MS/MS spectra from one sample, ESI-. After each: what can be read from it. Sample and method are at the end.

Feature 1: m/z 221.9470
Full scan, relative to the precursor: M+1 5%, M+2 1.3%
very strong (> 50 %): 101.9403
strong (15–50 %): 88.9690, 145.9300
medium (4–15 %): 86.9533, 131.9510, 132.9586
Reads as inorganic or metal-containing ion. (p = 0.80). Observed at 315 s. Collision energy 35.

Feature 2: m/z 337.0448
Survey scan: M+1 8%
very strong (> 50 %): 111.0193 [C4H3N2O2-]
medium (4–15 %): 78.9583 [O3P-], 110.9844 [CH4O4P-], 225.0154 [C6H10O7P-], 244.8785, 262.8894, 337.0419 [precursor]
[M-H]- of C10H15N2O9P; best candidate, uncertain: COP(=O)(O)OCC1OC(n2ccc(=O)[nH]c2=O)C(O)C1O. Class: Pyrimidine nucleotides. (p = 0.65). Observed at 312 s. Collision energy 35.
Chance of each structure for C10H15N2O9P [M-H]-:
  COP(=O)(O)OCC1OC(n2ccc(=O)[nH]c2=O)C(O)C1O, p=65%
  none of these, p=35%

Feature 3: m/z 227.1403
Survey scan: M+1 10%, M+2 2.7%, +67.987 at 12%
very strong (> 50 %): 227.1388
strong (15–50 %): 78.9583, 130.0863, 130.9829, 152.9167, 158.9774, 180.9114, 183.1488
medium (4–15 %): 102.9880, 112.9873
Tentative composition C11H19N2O3-. Observed at 311 s. Collision energy 35.

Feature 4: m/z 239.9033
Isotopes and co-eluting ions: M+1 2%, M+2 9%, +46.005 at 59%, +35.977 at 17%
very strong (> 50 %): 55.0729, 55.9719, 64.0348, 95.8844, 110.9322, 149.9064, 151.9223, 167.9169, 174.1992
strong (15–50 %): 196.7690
Reads as inorganic or metal-containing ion. (p = 0.65). Observed at 311 s. Collision energy 35.

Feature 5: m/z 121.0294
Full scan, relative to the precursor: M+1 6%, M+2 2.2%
very strong (> 50 %): 121.0288 [precursor]
strong (15–50 %): 92.0262 [C6H4O-•]
weak (≤ 4 %): 93.0339 [C6H5O- (CO lost)], 97.9096, 105.1083
Tentatively 4-hydroxybenzaldehyde, O=Cc1ccc(O)cc1 or a related isomer (C7H6O2, [M-H]-). Class: Organooxygen compounds. (p = 0.52). Observed at 313 s. Collision energy 35.
Chance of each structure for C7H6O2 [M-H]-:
  4-hydroxybenzaldehyde, O=Cc1ccc(O)cc1, p=47%
  3-Hydroxybenzaldehyde, O=Cc1cccc(O)c1, p=17%
  2-Hydroxybenzaldehyde, O=Cc1ccccc1O, p=13%
  none of these, p=23%

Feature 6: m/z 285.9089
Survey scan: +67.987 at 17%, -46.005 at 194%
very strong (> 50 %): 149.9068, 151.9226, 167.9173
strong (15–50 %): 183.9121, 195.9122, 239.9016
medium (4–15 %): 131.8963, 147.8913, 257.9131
Reads as inorganic or metal-containing ion. (p = 0.80). Observed at 314 s. Collision energy 35.

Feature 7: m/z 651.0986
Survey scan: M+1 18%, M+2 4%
very strong (> 50 %): 78.9585 [O3P-], 96.9690 [H2O4P-], 134.0464 [C5H4N5-], 211.0003 [C5H8O7P-], 651.0946 [precursor]
strong (15–50 %): 322.0432
medium (4–15 %): 174.9794 [C5H4O5P-], 192.9898 [C5H6O6P-], 346.0543, 540.0519 [C15H20N5O13P2-]
Likely formula C19H26N8O14P2 ([M-H]-, ion C19H25N8O14P2-). (p = 0.99). Observed at 314 s. Collision energy 35.
Chance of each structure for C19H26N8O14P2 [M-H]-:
  Nc1ccn(C2OC(COP(=O)(O)OC3C(CO)OC(n4cnc5c(N)ncnc54)C3O)C(OP(=O)(O)O)C2O)c(=O)n1, p=17%
  Nc1ccn(C2OC(COP(=O)(O)OC3C(COP(=O)(O)O)OC(n4cnc5c(N)ncnc54)C3O)C(O)C2O)c(=O)n1, p=6%
  Nc1ccn(C2OC(CO)C(OP(=O)(O)OCC3OC(n4cnc5c(N)ncnc54)C(O)C3OP(=O)(O)O)C2O)c(=O)n1 (in silico), p=5%
  Nc1ccn(C2OC(COP(=O)(O)OC3C(CO)OC(n4cnc5c(N)ncnc54)C3OP(=O)(O)O)C(O)C2O)c(=O)n1, p=4%
  none of these, p=68%

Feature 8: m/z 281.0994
very strong (> 50 %): 108.0447 [C6H6NO-], 128.0343 [C5H6NO3-], 152.0341 [C7H6NO3-], 263.0661
strong (15–50 %): 61.9878, 73.9700, 176.0702, 218.1019, 219.0759, 237.0860
Composition C9H17N2O8-; not identified further. This scan alone may not settle the call. (p = 0.94) The spectrum may be mixed. Observed at 310 s. Collision energy 35.

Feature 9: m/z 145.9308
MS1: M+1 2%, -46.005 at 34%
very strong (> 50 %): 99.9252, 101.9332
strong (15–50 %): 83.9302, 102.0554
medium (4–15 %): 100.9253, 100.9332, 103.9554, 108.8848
Reads as inorganic or metal-containing ion. (p = 0.80). Observed at 310 s. Collision energy 35.

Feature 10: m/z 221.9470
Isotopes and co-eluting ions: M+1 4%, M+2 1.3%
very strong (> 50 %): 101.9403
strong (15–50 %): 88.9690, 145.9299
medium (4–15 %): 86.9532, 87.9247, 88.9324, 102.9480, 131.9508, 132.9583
Reads as inorganic or metal-containing ion. (p = 0.80). Observed at 309 s. Collision energy 35.

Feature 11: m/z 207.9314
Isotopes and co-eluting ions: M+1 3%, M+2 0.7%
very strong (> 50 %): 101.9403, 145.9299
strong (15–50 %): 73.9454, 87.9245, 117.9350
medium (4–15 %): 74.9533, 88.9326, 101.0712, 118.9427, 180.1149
Reads as inorganic or metal-containing ion. (p = 0.80). Observed at 307 s. Collision energy 35.

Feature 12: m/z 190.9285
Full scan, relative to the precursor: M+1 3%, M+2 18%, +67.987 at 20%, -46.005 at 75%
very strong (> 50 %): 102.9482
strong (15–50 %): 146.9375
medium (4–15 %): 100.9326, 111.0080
Reads as inorganic or metal-containing ion. (p = 0.80). Observed at 315 s. Collision energy 35.

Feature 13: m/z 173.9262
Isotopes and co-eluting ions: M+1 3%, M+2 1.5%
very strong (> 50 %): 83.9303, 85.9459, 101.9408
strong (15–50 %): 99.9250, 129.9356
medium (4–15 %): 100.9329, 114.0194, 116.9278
Reads as inorganic or metal-containing ion. (p = 0.80). Observed at 313 s. Collision energy 35.

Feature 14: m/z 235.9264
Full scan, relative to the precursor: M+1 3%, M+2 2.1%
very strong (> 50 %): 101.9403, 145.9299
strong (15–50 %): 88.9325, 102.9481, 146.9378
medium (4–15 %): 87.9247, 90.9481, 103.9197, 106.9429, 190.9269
Reads as inorganic or metal-containing ion. (p = 0.80). Observed at 307 s. Collision energy 35.

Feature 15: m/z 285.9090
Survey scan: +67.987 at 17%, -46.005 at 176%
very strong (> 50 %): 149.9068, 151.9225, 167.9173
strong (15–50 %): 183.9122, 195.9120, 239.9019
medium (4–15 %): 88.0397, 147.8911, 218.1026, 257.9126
Reads as inorganic or metal-containing ion. (p = 0.80). Observed at 308 s. Collision energy 35.

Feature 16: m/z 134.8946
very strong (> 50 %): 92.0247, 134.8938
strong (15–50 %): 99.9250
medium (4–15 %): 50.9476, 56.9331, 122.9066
Reads as inorganic or metal-containing ion. This scan alone may not settle the call. (p = 0.78) The spectrum may be mixed. Observed at 312 s. Collision energy 35.

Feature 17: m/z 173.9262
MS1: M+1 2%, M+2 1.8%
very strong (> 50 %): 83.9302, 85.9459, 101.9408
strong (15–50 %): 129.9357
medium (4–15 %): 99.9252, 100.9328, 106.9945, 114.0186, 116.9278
Reads as inorganic or metal-containing ion. (p = 0.80). Observed at 308 s. Collision energy 35.

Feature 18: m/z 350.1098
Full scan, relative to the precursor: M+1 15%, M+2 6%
very strong (> 50 %): 87.0082 [C3H3O3-]
strong (15–50 %): 98.0603 [C5H8NO-], 170.0448 [C7H8NO4-]
medium (4–15 %): 126.0608, 143.9830, 205.8858, 233.0493 [C5H13O10-], 233.2439, 305.9844, 320.7198
Likely formula C13H21NO10 ([M-H]-, ion C13H20NO10-). Class: Organooxygen compounds. (p = 0.89). Observed at 312 s. Collision energy 35.
Chance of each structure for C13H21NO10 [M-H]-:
  N-Acetyl-9-O-acetylneuraminic acid, CC(=O)NC1C(O)CC(O)(C(=O)O)OC1C(O)C(O)COC(C)=O, p=22%
  7-O-Acetyl-N-acetylneuraminic acid, CC(=O)NC1C(O)CC(O)(C(=O)O)OC1C(OC(C)=O)C(O)CO, p=11%
  CC(=O)NC1C(OC(C)=O)CC(O)(C(=O)O)OC1C(O)C(O)CO, p=6%
  none of these, p=61%

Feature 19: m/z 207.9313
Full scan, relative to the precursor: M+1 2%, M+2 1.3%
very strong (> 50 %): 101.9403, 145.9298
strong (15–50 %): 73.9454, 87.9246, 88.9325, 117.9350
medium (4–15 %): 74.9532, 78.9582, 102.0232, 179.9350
Reads as inorganic or metal-containing ion. (p = 0.80). Observed at 313 s. Collision energy 35.

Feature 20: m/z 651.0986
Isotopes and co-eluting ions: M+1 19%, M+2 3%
very strong (> 50 %): 78.9585 [O3P-], 96.9690 [H2O4P-], 134.0464 [C5H4N5-], 211.0003 [C5H8O7P-], 651.0944 [precursor]
strong (15–50 %): 322.0432
medium (4–15 %): 174.9792 [C5H4O5P-], 192.9897 [C5H6O6P-], 346.0542, 540.0515 [C15H20N5O13P2-]
Likely formula C19H26N8O14P2 ([M-H]-, ion C19H25N8O14P2-). (p = 0.99). Observed at 309 s. Collision energy 35.
Chance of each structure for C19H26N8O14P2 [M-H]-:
  Nc1ccn(C2OC(COP(=O)(O)OC3C(CO)OC(n4cnc5c(N)ncnc54)C3O)C(OP(=O)(O)O)C2O)c(=O)n1, p=17%
  Nc1ccn(C2OC(COP(=O)(O)OC3C(COP(=O)(O)O)OC(n4cnc5c(N)ncnc54)C3O)C(O)C2O)c(=O)n1, p=6%
  Nc1ccn(C2OC(CO)C(OP(=O)(O)OCC3OC(n4cnc5c(N)ncnc54)C(O)C3OP(=O)(O)O)C2O)c(=O)n1 (in silico), p=5%
  Nc1ccn(C2OC(COP(=O)(O)OC3C(CO)OC(n4cnc5c(N)ncnc54)C3OP(=O)(O)O)C(O)C2O)c(=O)n1, p=4%
  none of these, p=68%

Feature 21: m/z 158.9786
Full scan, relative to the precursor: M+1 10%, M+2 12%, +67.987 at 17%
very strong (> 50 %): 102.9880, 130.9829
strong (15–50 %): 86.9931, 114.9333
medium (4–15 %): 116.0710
Likely magnesium adduct ion: MgC3H3O6-. (p = 0.86). Observed at 308 s. Collision energy 35.

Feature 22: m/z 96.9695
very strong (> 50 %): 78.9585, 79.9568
Composition H2O4P-; not identified further. Possibly formed in the source. The spectrum may be mixed. Observed at 311 s. Collision energy 35.

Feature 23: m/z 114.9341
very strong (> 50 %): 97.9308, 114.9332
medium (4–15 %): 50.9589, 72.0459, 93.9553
Reads as inorganic or metal-containing ion. (p = 0.65). Observed at 311 s. Collision energy 35.

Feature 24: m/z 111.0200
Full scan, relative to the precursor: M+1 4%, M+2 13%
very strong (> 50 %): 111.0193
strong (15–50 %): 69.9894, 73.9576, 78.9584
Tentative composition C4H3N2O2-. Observed at 313 s. Collision energy 35.

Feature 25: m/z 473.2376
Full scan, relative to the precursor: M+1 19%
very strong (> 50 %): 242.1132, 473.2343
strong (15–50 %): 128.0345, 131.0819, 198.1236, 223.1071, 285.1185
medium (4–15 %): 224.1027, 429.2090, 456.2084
Neutral losses: NH3 to 456.2084. No confident formula. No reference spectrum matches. Observed at 308 s. Collision energy 35.

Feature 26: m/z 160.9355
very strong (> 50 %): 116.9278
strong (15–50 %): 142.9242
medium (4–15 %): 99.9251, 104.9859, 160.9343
Reads as inorganic or metal-containing ion. (p = 0.80). Observed at 308 s. Collision energy 35.

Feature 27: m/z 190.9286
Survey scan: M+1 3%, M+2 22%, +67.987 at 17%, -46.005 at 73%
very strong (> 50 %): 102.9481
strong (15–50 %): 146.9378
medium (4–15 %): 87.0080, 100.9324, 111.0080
Reads as inorganic or metal-containing ion. (p = 0.80). Observed at 310 s. Collision energy 35.

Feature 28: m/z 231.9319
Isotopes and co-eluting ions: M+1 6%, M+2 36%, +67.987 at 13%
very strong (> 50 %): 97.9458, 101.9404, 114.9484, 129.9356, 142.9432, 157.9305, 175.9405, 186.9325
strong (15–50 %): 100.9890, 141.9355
Reads as inorganic or metal-containing ion. (p = 0.80). Observed at 314 s. Collision energy 35.

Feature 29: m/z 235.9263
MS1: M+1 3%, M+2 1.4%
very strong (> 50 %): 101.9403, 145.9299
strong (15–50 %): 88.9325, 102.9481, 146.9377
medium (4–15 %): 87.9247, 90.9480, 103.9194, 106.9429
Reads as inorganic or metal-containing ion. (p = 0.80). Observed at 312 s. Collision energy 35.

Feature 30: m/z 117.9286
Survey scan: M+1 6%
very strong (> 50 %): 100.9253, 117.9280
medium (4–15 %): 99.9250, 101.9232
Reads as inorganic or metal-containing ion. This scan alone may not settle the call. (p = 0.78). Observed at 310 s. Collision energy 35.

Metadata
Organism: Homo sapiens
MS platform: Thermo Fusion Tribrid Orbitrap
Sample: material: colon biopsy; clinical group: ulcerative colitis; treatment: before FMT-AID; factor: Pre-FMT; chromatography: Reversed phase; ACQUITY UPLC CSH C18 (100 x 1 mm, 1.7 um); sample source: Biopsy
Title: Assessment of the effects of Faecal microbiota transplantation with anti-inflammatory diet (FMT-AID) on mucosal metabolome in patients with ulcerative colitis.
